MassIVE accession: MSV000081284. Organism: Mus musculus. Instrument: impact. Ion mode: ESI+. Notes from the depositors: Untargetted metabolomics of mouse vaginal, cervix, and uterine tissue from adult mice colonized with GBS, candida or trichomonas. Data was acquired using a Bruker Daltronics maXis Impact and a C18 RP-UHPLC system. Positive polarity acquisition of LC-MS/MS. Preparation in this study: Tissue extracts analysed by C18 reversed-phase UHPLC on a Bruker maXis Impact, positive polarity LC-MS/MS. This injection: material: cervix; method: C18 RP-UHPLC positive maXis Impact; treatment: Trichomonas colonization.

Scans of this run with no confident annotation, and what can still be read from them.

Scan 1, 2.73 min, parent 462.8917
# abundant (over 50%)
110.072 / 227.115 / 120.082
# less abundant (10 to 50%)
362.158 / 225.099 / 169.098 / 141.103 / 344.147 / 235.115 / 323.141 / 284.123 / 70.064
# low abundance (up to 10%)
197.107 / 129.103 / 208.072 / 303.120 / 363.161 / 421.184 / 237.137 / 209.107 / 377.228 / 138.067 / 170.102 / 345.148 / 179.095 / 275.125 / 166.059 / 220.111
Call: Low-mass fragments fit 120.082 C8H10N+, 70.064 C4H8N+.

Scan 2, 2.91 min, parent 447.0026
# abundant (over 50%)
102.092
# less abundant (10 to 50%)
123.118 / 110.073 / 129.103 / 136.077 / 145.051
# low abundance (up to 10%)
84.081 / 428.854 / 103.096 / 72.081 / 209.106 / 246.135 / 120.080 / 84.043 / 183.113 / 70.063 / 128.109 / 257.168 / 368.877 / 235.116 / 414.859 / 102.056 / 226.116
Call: Low-mass fragments fit 123.118 C9H15+, 84.081 C5H10N+, 72.081 C4H10N+.

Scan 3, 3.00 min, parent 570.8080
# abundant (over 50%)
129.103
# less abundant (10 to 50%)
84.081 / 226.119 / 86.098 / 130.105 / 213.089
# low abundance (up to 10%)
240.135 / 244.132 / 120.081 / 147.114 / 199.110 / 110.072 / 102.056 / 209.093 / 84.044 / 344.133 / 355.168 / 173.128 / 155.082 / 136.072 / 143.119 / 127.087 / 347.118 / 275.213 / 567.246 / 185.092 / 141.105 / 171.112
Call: Low-mass fragments fit 120.081 C8H10N+, 102.056 C4H8NO2+, 86.098 C5H12N+, 84.081 C5H10N+.

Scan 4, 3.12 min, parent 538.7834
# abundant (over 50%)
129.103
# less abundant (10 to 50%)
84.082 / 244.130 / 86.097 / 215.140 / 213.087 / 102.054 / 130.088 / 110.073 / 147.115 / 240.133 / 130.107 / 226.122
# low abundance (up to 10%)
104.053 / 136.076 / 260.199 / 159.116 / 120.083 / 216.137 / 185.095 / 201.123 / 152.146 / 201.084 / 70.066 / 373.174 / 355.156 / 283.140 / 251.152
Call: Low-mass fragments fit 130.088 C6H12NO2+, 102.054 C4H8NO2+, 86.097 C5H12N+, 84.082 C5H10N+, 70.066 C4H8N+.

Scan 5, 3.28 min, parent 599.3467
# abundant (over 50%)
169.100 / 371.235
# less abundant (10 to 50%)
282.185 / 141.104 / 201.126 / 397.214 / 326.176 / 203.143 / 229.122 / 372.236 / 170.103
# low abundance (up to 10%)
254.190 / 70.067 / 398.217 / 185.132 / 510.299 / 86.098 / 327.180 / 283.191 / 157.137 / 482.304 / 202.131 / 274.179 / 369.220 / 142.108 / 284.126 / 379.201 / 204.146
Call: Ion C27H47N6O9+, likely [M+H]+ of C27H46N6O9; structure open. Likely class: Polypeptides. Confidence 0.99.
Peak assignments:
- m/z 371.235 C22H31N2O3+
- m/z 326.176 C20H24NO3+
- m/z 254.190 C18H24N+
- m/z 185.132 C14H17+
- m/z 86.098 C5H12N+
- m/z 70.067 C4H8N+

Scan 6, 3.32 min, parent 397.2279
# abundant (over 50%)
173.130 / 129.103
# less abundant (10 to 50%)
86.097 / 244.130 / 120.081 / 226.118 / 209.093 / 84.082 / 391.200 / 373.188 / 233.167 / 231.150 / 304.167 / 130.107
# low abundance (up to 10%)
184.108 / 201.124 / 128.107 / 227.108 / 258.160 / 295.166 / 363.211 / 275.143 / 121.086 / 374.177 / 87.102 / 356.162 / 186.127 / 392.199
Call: Low-mass fragments fit 86.097 C5H12N+, 84.082 C5H10N+.

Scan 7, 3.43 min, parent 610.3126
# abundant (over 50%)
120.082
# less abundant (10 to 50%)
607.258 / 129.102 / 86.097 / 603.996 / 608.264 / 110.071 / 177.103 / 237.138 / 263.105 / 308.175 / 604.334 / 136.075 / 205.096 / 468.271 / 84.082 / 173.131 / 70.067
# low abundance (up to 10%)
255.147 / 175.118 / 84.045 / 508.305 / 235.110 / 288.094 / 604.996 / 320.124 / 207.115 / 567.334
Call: Low-mass fragments fit 120.082 C8H10N+, 86.097 C5H12N+, 84.082 C5H10N+, 84.045 C4H6NO+.

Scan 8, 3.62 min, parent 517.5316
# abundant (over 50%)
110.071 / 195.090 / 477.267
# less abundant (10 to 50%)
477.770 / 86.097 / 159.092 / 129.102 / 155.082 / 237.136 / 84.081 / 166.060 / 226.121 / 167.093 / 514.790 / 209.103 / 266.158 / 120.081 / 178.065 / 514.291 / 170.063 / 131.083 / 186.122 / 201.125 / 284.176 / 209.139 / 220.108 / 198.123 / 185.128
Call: Low-mass fragments fit 86.097 C5H12N+, 84.081 C5H10N+.

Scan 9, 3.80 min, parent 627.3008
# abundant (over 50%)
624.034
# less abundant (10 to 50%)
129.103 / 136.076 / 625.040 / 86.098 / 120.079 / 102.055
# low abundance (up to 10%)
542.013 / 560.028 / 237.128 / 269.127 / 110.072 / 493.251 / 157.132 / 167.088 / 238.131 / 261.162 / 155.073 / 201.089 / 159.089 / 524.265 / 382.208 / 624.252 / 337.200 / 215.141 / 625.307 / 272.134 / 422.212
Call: Low-mass fragments fit 102.055 C4H8NO2+, 86.098 C5H12N+.

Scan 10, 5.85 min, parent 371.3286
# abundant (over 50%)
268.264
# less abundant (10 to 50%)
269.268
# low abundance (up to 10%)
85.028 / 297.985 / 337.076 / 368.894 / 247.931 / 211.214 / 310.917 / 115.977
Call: Tentative formulas, best first: C21H43N2O3+ (39% of fragment height).
